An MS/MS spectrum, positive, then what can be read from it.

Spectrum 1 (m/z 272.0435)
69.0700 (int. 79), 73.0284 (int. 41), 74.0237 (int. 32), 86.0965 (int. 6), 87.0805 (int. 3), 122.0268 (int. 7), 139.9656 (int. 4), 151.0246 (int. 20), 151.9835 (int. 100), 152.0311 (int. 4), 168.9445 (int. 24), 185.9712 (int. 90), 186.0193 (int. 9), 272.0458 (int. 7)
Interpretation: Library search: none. No confident formula. Fragments with one fitting formula: 86.0965 C5H12N+, 74.0237 C2H4NO2+, 73.0284 C3H5O2+, 69.0700 C5H9+. Observed at 2.9 min.

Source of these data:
Source: Felis margarita
Instrument: Q Exactive
Run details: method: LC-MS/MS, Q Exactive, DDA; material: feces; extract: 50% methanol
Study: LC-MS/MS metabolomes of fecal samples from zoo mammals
